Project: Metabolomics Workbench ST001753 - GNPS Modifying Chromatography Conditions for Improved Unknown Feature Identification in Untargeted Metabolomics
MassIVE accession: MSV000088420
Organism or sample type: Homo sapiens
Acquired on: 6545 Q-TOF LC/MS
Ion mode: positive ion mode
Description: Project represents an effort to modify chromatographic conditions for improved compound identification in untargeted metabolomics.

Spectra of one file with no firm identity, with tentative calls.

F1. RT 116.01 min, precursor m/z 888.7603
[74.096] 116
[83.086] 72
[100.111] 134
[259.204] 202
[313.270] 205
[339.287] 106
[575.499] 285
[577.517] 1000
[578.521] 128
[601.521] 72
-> Fragments with one fitting formula: 100.111 C6H14N+, 83.086 C6H11+, 74.096 C4H12N+. No formula scored well. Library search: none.

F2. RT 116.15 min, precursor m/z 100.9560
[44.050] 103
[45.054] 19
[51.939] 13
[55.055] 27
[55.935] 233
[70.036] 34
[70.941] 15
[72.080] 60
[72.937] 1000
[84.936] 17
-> Reads as inorganic or metal-containing ion. Confidence 0.80.

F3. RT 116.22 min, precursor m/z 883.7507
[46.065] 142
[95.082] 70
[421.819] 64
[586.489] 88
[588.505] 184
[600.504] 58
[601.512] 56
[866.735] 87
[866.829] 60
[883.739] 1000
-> Fragments with one fitting formula: 46.065 C2H8N+. No formula scored well. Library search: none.

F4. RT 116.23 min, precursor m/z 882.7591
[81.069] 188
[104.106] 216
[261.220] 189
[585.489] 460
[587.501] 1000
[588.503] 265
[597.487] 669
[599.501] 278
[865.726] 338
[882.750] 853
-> Fragments with one fitting formula: 81.069 C6H9+. No formula scored well. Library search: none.

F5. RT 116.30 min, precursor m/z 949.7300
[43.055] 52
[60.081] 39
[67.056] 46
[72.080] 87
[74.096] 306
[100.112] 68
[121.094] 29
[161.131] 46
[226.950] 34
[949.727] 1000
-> Fragments with one fitting formula: 100.112 C6H14N+, 74.096 C4H12N+, 60.081 C3H10N+, 43.055 C3H7+. No formula scored well. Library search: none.

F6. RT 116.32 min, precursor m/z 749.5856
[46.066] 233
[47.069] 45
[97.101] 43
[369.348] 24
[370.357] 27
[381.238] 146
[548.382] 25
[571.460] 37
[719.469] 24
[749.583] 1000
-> Fragments with one fitting formula: 97.101 C7H13+. No formula scored well. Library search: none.

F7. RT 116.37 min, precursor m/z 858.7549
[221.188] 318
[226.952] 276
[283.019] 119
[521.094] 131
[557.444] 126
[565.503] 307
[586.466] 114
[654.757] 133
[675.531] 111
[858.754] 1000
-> Best ion formula, uncertain: C54H100NO6+.

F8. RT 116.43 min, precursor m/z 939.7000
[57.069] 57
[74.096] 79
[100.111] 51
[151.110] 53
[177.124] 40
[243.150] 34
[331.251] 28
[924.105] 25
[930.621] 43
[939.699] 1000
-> Fragments with one fitting formula: 100.111 C6H14N+, 74.096 C4H12N+. No formula scored well. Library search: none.
